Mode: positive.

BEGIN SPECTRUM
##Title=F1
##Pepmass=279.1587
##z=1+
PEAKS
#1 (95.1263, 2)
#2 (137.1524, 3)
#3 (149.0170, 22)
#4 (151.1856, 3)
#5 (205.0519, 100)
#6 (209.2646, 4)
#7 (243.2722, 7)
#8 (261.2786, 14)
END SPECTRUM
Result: The ion is C16H23O4+. A better scan would help confirm this. Some main peaks are unassigned, so the spectrum may be mixed. Retention time: 493 s.

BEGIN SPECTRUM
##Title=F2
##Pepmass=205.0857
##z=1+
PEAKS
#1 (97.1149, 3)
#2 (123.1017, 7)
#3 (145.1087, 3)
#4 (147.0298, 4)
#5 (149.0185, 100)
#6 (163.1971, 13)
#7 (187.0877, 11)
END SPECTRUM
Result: Ion formula probably C12H13O3+. Some main peaks are unassigned, so the spectrum may be mixed. Retention time: 579 s.

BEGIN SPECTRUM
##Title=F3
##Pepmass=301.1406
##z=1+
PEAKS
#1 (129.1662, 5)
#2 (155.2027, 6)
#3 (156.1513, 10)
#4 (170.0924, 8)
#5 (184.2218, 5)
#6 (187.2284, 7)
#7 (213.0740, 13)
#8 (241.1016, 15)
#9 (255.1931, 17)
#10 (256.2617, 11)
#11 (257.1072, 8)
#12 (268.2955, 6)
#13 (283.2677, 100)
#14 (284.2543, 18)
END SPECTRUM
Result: The ion is C16H22NaO4+. This ion alone may not settle the call. Some main peaks are unassigned, so the spectrum may be mixed. Retention time: 590 s.

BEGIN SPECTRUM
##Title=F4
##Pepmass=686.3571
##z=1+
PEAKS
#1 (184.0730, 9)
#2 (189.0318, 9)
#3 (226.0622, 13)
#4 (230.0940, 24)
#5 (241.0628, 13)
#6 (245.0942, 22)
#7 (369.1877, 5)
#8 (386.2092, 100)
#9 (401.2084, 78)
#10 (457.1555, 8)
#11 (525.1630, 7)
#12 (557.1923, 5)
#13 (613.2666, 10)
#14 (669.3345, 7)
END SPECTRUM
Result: Tentative formulas, best first: C43H48N3O5+ (score 0.32, explains 76%). Retention time: 495 s.

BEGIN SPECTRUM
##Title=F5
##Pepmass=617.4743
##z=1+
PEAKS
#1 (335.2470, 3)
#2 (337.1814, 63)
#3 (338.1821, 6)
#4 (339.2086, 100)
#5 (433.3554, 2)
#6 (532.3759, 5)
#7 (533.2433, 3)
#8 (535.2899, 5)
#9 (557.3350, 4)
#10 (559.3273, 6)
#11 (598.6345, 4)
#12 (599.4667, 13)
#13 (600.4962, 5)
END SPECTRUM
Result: Ion formula probably C36H66NaO6+. A better scan would help confirm this. Retention time: 513 s.
Annotated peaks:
599.4667: C36H64NaO5+ (loss of H2O)

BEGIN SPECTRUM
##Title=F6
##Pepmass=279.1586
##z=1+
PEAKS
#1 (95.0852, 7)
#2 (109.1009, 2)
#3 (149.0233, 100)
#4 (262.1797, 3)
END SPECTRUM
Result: [M+H]+ of C16H22O4; a weak lead is Dibutyl phthalate, CCCCOC(=O)c1ccccc1C(=O)OCCCC or something close to it. Class: Benzene and substituted derivatives. Retention time: 592 s.
Annotated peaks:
149.0233: C8H5O3+
95.0852: C7H11+
Structure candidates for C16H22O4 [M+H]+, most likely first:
Dibutyl phthalate, CCCCOC(=O)c1ccccc1C(=O)OCCCC, p=52%
Diisobutyl phthalate, CC(C)COC(=O)c1ccccc1C(=O)OCC(C)C, p=7%
MEHP, CCCCC(CC)COC(=O)c1ccccc1C(=O)O, p=5%
not listed, p=36%

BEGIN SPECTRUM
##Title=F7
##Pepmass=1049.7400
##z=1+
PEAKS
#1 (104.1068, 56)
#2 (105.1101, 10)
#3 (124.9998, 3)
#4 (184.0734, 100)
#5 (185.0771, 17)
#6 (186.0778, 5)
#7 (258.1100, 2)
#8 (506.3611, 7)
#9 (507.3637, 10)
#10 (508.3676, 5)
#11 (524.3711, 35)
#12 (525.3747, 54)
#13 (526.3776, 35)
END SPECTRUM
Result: The ion is C52H109N2O14P2+. What was isolated is the M+2 isotope of that ion. Retention time: 554 s.

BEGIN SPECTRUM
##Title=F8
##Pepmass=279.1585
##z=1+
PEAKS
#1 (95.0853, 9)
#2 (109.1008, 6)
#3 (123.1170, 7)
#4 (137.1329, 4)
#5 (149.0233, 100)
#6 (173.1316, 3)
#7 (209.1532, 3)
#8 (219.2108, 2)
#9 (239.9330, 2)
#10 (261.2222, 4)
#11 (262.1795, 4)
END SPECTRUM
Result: [M+H]+ of C16H22O4; a weak lead is Dibutyl phthalate, CCCCOC(=O)c1ccccc1C(=O)OCCCC or something close to it. Class: Benzene and substituted derivatives. Retention time: 540 s.
Annotated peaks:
149.0233: C8H5O3+
137.1329: C10H17+
123.1170: C9H15+
109.1008: C8H13+
95.0853: C7H11+
Structure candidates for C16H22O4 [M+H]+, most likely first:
Dibutyl phthalate, CCCCOC(=O)c1ccccc1C(=O)OCCCC, p=51%
Diisobutyl phthalate, CC(C)COC(=O)c1ccccc1C(=O)OCC(C)C, p=7%
MEHP, CCCCC(CC)COC(=O)c1ccccc1C(=O)O, p=5%
not listed, p=37%

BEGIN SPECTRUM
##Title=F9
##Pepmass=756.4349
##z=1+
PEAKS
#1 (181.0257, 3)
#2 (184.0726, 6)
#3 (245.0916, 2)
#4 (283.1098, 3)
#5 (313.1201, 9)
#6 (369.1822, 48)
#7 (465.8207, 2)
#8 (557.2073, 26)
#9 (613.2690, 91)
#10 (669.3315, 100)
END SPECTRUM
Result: Tentative formulas, best first: C48H58N3O5+ (score 0.08, explains 83%). Retention time: 504 s.

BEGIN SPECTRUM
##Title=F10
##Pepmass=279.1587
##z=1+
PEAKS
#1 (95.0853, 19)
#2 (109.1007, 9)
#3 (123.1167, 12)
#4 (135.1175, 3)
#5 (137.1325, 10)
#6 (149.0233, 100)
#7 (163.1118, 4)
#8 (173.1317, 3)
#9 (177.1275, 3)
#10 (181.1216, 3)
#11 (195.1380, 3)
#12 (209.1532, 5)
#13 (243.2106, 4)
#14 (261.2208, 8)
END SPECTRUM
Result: Likely formula C16H22O4 ([M+H]+, ion C16H23O4+). Class: Benzene and substituted derivatives. Retention time: 505 s.
Annotated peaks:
209.1532: C13H21O2+ (loss of C3H2O2)
149.0233: C8H5O3+
137.1325: C10H17+
123.1167: C9H15+
109.1007: C8H13+
95.0853: C7H11+
Structure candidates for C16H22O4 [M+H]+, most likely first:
Dibutyl phthalate, CCCCOC(=O)c1ccccc1C(=O)OCCCC, p=30%
Diisobutyl phthalate, CC(C)COC(=O)c1ccccc1C(=O)OCC(C)C, p=10%
MEHP, CCCCC(CC)COC(=O)c1ccccc1C(=O)O, p=4%
not listed, p=56%

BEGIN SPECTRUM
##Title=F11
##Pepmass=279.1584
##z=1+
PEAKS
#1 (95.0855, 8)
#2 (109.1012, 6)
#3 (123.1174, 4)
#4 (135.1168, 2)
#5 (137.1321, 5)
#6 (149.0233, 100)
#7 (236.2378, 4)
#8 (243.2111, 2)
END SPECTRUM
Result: [M+H]+ of C16H22O4; a weak lead is Dibutyl phthalate, CCCCOC(=O)c1ccccc1C(=O)OCCCC or something close to it. Class: Benzene and substituted derivatives. Retention time: 465 s.
Annotated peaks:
149.0233: C8H5O3+
137.1321: C10H17+
109.1012: C8H13+
95.0855: C7H11+
Structure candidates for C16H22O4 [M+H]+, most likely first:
Dibutyl phthalate, CCCCOC(=O)c1ccccc1C(=O)OCCCC, p=51%
Diisobutyl phthalate, CC(C)COC(=O)c1ccccc1C(=O)OCC(C)C, p=7%
MEHP, CCCCC(CC)COC(=O)c1ccccc1C(=O)O, p=5%
not listed, p=37%

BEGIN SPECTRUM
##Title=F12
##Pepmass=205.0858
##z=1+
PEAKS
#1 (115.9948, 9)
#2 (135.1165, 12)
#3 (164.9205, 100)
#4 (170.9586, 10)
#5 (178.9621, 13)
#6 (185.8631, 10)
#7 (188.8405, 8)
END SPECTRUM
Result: Ion formula probably C12H13O3+. A better scan would help confirm this. Retention time: 587 s.

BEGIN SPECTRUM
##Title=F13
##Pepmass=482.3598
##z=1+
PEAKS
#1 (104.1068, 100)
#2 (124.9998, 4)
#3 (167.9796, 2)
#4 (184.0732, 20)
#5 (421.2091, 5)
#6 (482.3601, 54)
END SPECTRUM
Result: Tentatively the lipid LPC O-16:0 (C24H52NO6P, [M+H]+). A better scan would help confirm this. Retention time: 506 s.
Annotated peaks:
482.3601: C24H53NO6P+ (precursor)
184.0732: C5H15NO4P+
104.1068: C5H14NO+

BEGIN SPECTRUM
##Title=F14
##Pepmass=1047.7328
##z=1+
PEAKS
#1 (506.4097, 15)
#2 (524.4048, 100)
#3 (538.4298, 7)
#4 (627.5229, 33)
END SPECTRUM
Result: The ion is C52H109N2O14P2+. A better scan would help confirm this. Some main peaks are unassigned, so the spectrum may be mixed. Retention time: 551 s.

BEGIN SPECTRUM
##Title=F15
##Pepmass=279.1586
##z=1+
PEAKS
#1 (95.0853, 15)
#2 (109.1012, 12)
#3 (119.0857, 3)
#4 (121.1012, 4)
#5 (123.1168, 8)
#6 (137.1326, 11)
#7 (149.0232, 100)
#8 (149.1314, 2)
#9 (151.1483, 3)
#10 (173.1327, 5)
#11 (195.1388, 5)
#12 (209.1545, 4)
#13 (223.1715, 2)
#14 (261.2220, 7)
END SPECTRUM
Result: Likely formula C16H22O4 ([M+H]+, ion C16H23O4+). Class: Benzene and substituted derivatives. Retention time: 515 s.
Annotated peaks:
195.1388: C12H19O2+ (loss of C4H4O2)
173.1327: C13H17+
149.0232: C8H5O3+
137.1326: C10H17+
123.1168: C9H15+
109.1012: C8H13+
95.0853: C7H11+
Structure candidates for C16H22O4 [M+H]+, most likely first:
Dibutyl phthalate, CCCCOC(=O)c1ccccc1C(=O)OCCCC, p=30%
Diisobutyl phthalate, CC(C)COC(=O)c1ccccc1C(=O)OCC(C)C, p=7%
MEHP, CCCCC(CC)COC(=O)c1ccccc1C(=O)O, p=5%
not listed, p=58%

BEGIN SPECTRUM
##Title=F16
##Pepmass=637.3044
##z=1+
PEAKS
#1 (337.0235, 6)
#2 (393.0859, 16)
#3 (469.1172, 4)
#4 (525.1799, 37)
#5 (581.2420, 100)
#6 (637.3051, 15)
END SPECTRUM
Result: Mass differences fit C4H8 to 581.2420. Tentative formulas, best first: C29H49O15+ (score 0.71, explains 92%). The first would be C29H48O15 as [M+H]+. Under C29H49O15+: main product ions: 581.2420 C25H41O15+, 525.1799 C21H33O15+, 469.1172 C17H25O15+, 393.0859 C11H21O15+, 337.0235 C7H13O15+. Retention time: 506 s.

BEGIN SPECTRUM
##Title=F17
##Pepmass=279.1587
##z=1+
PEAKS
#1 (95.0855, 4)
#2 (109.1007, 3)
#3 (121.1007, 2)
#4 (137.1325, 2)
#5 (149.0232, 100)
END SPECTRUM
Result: [M+H]+ of C16H22O4; a weak lead is Dibutyl phthalate, CCCCOC(=O)c1ccccc1C(=O)OCCCC or something close to it. Class: Benzene and substituted derivatives. Retention time: 584 s.
Annotated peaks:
149.0232: C8H5O3+
Structure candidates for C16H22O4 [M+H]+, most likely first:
Dibutyl phthalate, CCCCOC(=O)c1ccccc1C(=O)OCCCC, p=51%
Diisobutyl phthalate, CC(C)COC(=O)c1ccccc1C(=O)OCC(C)C, p=7%
MEHP, CCCCC(CC)COC(=O)c1ccccc1C(=O)O, p=5%
not listed, p=37%

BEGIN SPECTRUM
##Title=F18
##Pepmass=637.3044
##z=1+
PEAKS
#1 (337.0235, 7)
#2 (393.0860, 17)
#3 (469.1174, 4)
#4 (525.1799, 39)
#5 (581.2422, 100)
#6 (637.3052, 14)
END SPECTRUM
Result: Mass differences fit C4H8 to 581.2422. Tentative formulas, best first: C27H50NaO15+ (score 0.31, explains 100%). Retention time: 497 s.

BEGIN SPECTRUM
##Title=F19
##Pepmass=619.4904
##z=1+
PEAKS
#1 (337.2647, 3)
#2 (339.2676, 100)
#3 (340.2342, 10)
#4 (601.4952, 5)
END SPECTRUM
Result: Ion formula probably C36H68NaO6+. A better scan would help confirm this. Retention time: 543 s.
Annotated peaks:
339.2676: C24H35O+

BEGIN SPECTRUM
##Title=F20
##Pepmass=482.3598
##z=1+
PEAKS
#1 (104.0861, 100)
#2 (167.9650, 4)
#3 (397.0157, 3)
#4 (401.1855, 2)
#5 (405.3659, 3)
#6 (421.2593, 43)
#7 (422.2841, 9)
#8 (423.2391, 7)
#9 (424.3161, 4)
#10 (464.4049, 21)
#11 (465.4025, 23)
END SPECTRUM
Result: The ion is C24H53NO6P+. A better scan would help confirm this. Some main peaks are unassigned, so the spectrum may be mixed. Retention time: 506 s.

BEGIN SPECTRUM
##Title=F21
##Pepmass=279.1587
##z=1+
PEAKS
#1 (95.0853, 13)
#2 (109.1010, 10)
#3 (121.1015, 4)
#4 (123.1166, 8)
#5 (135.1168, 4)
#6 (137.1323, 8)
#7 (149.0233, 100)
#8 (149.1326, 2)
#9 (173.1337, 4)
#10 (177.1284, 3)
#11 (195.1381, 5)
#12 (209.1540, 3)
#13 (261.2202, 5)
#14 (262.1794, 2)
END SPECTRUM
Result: Likely formula C16H22O4 ([M+H]+, ion C16H23O4+). Class: Benzene and substituted derivatives. Retention time: 530 s.
Annotated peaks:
195.1381: C12H19O2+ (loss of C4H4O2)
149.0233: C8H5O3+
137.1323: C10H17+
135.1168: C10H15+
123.1166: C9H15+
109.1010: C8H13+
95.0853: C7H11+
Structure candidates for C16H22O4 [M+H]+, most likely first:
Dibutyl phthalate, CCCCOC(=O)c1ccccc1C(=O)OCCCC, p=30%
Diisobutyl phthalate, CC(C)COC(=O)c1ccccc1C(=O)OCC(C)C, p=7%
MEHP, CCCCC(CC)COC(=O)c1ccccc1C(=O)O, p=5%
not listed, p=58%

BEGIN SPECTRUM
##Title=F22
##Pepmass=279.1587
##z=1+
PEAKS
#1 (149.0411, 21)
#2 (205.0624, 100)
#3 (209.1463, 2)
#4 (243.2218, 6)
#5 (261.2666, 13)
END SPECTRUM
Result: The ion is C16H23O4+. A better scan would help confirm this. Some main peaks are unassigned, so the spectrum may be mixed. Retention time: 506 s.

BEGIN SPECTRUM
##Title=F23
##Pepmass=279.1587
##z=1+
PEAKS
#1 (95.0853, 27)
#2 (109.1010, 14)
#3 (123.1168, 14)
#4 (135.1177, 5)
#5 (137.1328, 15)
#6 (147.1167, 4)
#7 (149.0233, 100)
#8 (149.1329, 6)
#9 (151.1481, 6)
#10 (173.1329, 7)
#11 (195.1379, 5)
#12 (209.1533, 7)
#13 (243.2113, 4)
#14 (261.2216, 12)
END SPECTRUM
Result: Likely formula C16H22O4 ([M+H]+, ion C16H23O4+). Class: Benzene and substituted derivatives. Retention time: 493 s.
Annotated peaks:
209.1533: C13H21O2+ (loss of C3H2O2)
195.1379: C12H19O2+ (loss of C4H4O2)
173.1329: C13H17+
151.1481: C11H19+
149.1329: C11H17+
149.0233: C8H5O3+
137.1328: C10H17+
135.1177: C10H15+
123.1168: C9H15+
109.1010: C8H13+
95.0853: C7H11+
Structure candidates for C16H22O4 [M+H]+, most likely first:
Dibutyl phthalate, CCCCOC(=O)c1ccccc1C(=O)OCCCC, p=30%
Diisobutyl phthalate, CC(C)COC(=O)c1ccccc1C(=O)OCC(C)C, p=10%
MEHP, CCCCC(CC)COC(=O)c1ccccc1C(=O)O, p=4%
not listed, p=56%

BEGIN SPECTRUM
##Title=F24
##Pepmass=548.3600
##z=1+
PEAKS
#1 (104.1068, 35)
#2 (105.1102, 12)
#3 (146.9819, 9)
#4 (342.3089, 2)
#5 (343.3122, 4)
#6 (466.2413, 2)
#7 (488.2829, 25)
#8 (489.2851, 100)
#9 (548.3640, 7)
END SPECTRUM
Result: Ion formula probably C26H54NNaO7P+. What was isolated is the M+2 isotope of that ion. Retention time: 557 s.

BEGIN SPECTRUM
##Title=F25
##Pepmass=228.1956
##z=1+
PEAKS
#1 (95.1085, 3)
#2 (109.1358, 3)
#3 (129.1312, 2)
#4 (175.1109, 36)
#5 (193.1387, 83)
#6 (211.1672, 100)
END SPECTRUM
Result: Ion formula probably C13H26NO2+. A better scan would help confirm this. Some main peaks are unassigned, so the spectrum may be mixed. Retention time: 601 s.

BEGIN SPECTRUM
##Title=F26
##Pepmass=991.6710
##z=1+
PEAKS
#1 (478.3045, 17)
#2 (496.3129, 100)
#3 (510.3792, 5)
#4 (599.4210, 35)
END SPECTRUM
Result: The ion is C48H101N2O14P2+. A better scan would help confirm this. Retention time: 465 s.
Annotated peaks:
599.4210: C30H65O7P2+
510.3792: C29H52NO6+
478.3045: C20H50NO7P2+

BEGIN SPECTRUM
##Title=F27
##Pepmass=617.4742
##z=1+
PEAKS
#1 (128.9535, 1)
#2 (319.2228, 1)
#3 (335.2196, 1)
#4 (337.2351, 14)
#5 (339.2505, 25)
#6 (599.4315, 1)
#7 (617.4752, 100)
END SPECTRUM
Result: Ion formula probably C36H66NaO6+. Retention time: 526 s.
Annotated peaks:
617.4752: C36H66NaO6+ (precursor)
339.2505: C18H36NaO4+
337.2351: C18H34NaO4+
335.2196: C18H32NaO4+

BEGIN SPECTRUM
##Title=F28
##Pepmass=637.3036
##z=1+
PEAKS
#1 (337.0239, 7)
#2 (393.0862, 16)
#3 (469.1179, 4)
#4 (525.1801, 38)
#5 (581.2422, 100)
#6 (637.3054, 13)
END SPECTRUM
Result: Ion formula probably C33H51O8P2+. This ion alone may not settle the call. Retention time: 487 s.
Annotated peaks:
637.3054: C33H51O8P2+ (precursor)
581.2422: C29H43O8P2+ (loss of C4H8)
525.1801: C25H35O8P2+
469.1179: C21H27O8P2+
393.0862: C15H23O8P2+
337.0239: C11H15O8P2+

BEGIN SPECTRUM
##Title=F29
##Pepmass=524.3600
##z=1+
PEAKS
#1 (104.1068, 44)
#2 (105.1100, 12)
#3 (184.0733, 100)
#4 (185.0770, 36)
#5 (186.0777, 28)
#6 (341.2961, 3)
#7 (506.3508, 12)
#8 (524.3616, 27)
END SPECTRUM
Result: Ion formula probably C26H53NO7P+. What was isolated is the M+2 isotope of that ion. Retention time: 471 s.

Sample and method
Source: Homo sapiens
Acquired on: LTQ Velos ETD
Method: LC-MS/MS lipidomics positive mode
Material: blood plasma
Clinical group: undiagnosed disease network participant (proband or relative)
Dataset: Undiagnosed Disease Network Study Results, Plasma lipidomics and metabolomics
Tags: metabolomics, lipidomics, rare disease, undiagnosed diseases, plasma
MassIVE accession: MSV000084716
